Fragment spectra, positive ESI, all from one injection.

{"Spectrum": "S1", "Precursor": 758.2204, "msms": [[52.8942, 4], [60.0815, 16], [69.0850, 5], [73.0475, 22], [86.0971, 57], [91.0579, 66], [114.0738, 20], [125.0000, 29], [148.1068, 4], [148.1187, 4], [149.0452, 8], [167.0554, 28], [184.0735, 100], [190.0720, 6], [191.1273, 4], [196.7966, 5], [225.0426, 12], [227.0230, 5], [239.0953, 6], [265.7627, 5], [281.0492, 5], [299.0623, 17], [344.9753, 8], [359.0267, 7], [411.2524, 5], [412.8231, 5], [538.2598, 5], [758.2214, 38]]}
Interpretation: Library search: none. No formula scored well. RT 15.1 min.

{"Spectrum": "S2", "ChargeState": "1+", "Precursor": 190.1076, "msms": [[55.0552, 8, "C4H7+"], [69.0599, 4], [72.0815, 100, "C4H10N+"], [80.9457, 2], [95.9516, 1], [105.9634, 5], [116.0495, 2], [116.9667, 3], [118.0864, 5, "C5H12NO2+ loss of C3H4O2"], [134.0598, 4], [139.9822, 5], [144.0451, 4], [144.1019, 59, "C7H14NO2+ loss of CH2O2"], [148.0408, 2], [156.0474, 2], [162.0549, 75], [167.9767, 8]]}
Interpretation: Tentative composition C8H16NO4+. Another ion of the same compound would help confirm this. RT 4.9 min.

{"Spectrum": "S3", "ChargeState": "1+", "Precursor": 340.2845, "msms": [[53.0192, 2], [53.0217, 2], [55.0551, 16, "C4H7+"], [57.0707, 6, "C4H9+"], [60.0452, 35, "C2H6NO+"], [67.0549, 9, "C5H7+"], [69.0706, 20, "C5H9+"], [71.0860, 3, "C5H11+"], [79.0549, 3, "C6H7+"], [81.0706, 12, "C6H9+"], [83.0861, 14, "C6H11+"], [91.0551, 2, "C7H7+"], [93.0703, 3, "C7H9+"], [95.0860, 10, "C7H11+"], [97.1016, 7, "C7H13+"], [105.0701, 2, "C8H9+"], [107.0860, 2, "C8H11+"], [109.1013, 5, "C8H13+"], [111.1175, 3, "C8H15+"], [119.0855, 3, "C9H11+"], [121.1012, 2, "C9H13+"], [137.0959, 2, "C9H13O+"], [142.1589, 9, "C9H20N+"], [154.1224, 6, "C9H16NO+"], [161.1316, 2], [172.1322, 3], [221.0329, 2], [280.2632, 20], [298.2736, 29], [340.2845, 100, "C20H38NO3+ (precursor)"]]}
Interpretation: Ion C20H38NO3+, likely [M+H]+ of C20H37NO3; structure open. Class: Fatty Acyls. RT 13.5 min.

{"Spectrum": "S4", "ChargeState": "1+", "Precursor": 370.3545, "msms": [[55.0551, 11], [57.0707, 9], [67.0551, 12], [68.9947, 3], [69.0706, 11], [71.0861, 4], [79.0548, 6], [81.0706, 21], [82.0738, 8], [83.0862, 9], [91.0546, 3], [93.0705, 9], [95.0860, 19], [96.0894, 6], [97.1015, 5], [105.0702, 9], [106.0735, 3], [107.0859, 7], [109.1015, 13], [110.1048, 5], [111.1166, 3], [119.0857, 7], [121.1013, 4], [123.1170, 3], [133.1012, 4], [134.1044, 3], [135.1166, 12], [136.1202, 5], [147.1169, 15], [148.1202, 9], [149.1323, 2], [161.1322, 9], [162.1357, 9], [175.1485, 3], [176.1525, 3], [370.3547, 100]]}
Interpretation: The ion is C27H45+. Class: Steroids and steroid derivatives. What was isolated is the M+1 isotope of that ion. RT 14.1 min.

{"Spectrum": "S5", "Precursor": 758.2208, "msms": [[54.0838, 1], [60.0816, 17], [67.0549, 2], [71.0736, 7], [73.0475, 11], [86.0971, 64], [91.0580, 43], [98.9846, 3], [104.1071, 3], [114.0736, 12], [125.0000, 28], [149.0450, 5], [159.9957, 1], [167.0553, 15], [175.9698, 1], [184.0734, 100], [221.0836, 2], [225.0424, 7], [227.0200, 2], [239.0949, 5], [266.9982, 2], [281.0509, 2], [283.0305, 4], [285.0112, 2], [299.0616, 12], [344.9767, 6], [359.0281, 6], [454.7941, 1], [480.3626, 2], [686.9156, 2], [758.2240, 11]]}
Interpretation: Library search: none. No formula scored well. RT 14.7 min.

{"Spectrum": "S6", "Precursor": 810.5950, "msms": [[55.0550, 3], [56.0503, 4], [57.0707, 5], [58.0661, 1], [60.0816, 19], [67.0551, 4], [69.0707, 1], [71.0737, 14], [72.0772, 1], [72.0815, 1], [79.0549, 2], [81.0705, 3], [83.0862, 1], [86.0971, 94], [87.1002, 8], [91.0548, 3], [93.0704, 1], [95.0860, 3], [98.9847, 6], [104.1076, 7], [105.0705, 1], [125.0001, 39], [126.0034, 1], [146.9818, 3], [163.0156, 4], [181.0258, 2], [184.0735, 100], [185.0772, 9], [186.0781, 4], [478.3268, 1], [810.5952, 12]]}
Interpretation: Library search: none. No formula scored well. RT 13.8 min.

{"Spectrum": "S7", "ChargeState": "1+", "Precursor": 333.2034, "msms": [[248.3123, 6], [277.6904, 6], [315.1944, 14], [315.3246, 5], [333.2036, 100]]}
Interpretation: Tentative composition C18H30NaO4+. RT 11.2 min.

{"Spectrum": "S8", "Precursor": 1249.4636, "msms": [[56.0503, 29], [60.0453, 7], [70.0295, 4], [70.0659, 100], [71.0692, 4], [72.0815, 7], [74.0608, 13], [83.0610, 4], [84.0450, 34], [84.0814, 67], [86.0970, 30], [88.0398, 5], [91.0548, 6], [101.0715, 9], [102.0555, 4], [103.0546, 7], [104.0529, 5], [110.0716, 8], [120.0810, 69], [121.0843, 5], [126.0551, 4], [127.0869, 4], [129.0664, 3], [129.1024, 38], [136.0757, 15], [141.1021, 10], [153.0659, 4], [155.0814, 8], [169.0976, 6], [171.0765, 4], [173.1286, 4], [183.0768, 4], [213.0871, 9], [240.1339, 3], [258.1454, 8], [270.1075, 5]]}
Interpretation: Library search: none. No formula scored well. RT 5.5 min.

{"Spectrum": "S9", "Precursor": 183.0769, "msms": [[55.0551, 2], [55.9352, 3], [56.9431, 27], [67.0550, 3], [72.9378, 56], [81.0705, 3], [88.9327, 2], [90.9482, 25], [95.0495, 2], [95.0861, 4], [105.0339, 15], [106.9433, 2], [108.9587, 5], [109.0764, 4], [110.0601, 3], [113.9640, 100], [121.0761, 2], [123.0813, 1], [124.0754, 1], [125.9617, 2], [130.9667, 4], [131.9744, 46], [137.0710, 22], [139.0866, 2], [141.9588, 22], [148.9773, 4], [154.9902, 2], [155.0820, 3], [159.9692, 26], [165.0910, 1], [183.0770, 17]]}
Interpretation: Tentative composition C8H11N2O3+. This spectrum alone may not be enough to confirm it. Some main peaks are unassigned, so the spectrum may be mixed. RT 4.3 min.

{"Spectrum": "S10", "ChargeState": "1+", "Precursor": 333.2057, "msms": [[51.0309, 5], [55.0027, 5], [91.8780, 6], [109.1015, 6, "C8H13+"], [137.0967, 5, "C9H13O+"], [147.0811, 6, "C10H11O+"], [165.0910, 100, "C10H13O2+"], [205.1224, 10, "C13H17O2+"], [287.2009, 23, "C19H27O2+ loss of CH2O2"], [315.1963, 6, "C20H27O3+ loss of H2O"], [324.6738, 6], [333.2059, 9, "C20H29O4+ (precursor)"]]}
Interpretation: Tentatively Carnosic acid, CC(C)c1cc2c(c(O)c1O)C1(C(=O)O)CCCC(C)(C)C1CC2 or a related isomer (C20H28O4, [M+H]+). RT 7.3 min.
Ranked candidates for C20H28O4 [M+H]+: Carnosic acid, CC(C)c1cc2c(c(O)c1O)C1(C(=O)O)CCCC(C)(C)C1CC2 (47%) | CC(=CCCC1(C)CCc2c(C)c(O)c(C)c(C)c2O1)CC(=O)O (in silico) (3%) | other (50%)

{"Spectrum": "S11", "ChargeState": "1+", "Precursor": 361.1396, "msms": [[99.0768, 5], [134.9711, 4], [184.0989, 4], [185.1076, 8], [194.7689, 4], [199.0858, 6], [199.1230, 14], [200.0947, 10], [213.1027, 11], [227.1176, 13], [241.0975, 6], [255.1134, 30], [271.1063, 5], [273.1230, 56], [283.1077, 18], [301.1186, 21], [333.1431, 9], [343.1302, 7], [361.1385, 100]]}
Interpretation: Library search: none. Candidate ion formulas, none certain: C18H21N2O6+ (score 0.89, explains 75%). If right, neutral C18H20N2O6, [M+H]+. If C18H21N2O6+: assigned ions: 343.1302 C18H19N2O5+, 301.1186 C16H17N2O4+, 283.1077 C16H15N2O3+, 255.1134 C15H15N2O2+, 241.0975 C14H13N2O2+, 213.1027 C13H13N2O+, 199.1230 C13H15N2+, 185.1076 C12H13N2+. Mass differences fit H2O to 343.1302, C2H4O2 to 301.1186, C6H8O6 to 185.1076. RT 5.1 min.

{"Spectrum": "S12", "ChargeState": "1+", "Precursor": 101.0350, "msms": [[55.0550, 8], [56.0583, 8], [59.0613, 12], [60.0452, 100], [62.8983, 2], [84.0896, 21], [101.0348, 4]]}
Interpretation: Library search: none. No formula scored well. RT 15.0 min.

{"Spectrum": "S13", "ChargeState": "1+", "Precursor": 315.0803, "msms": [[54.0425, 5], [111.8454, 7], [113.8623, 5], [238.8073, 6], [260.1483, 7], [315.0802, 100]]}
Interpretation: The ion is C10H16N2NaO8+. Another ion of the same compound would help confirm this. RT 2.6 min.

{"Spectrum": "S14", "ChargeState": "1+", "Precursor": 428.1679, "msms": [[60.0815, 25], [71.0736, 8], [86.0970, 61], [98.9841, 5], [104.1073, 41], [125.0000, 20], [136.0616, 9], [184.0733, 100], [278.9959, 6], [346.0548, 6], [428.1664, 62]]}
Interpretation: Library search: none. Candidate ion formulas, none certain: C21H27NNaO7+ (score 0.41, explains 90%). RT 4.5 min.

{"Spectrum": "S15", "Precursor": 291.1054, "msms": [[51.9405, 3], [75.9161, 3], [115.0372, 17, "C3H8NaO3+"], [148.0729, 3], [199.0578, 72, "C7H12NaO5+ loss of C3H8O3"], [291.1048, 100, "C10H20NaO8+ (precursor)"]]}
Interpretation: Tentative composition C10H20NaO8+. Class: Glycerolipids. RT 1.8 min.
Ranked candidates for C10H20O8 [M+Na]+: CC1(OCC(O)CO)OC(CO)C(O)C(O)C1O (13%) | COC1C(O)C(CO)OC(OCC(O)CO)C1O (8%) | COC1C(CO)OC(OCC(O)CO)C(O)C1O (7%) | COC1C(OCC(O)CO)OC(CO)C(O)C1O (4%) | CC1(O)C(O)C(CO)OC(OCC(O)CO)C1O (4%) | other (64%)

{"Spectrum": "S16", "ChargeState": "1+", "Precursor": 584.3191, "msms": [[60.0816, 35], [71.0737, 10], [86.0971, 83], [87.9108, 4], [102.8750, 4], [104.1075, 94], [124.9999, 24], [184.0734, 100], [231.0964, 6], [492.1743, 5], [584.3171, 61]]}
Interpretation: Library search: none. Candidate ion formulas, none certain: C31H47NNaO8+ (score 0.42, explains 83%). RT 6.8 min.

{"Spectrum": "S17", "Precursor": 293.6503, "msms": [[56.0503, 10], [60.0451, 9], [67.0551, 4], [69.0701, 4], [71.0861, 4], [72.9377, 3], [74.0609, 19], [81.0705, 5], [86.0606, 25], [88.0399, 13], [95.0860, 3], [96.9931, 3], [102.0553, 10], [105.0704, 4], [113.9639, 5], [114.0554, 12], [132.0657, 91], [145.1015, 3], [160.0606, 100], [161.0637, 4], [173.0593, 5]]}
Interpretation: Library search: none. No formula scored well. RT 6.4 min.

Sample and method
Species: Mus musculus domesticus
MS platform: Q Exactive
Study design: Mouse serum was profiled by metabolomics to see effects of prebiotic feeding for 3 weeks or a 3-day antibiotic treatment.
Material: serum
Dataset: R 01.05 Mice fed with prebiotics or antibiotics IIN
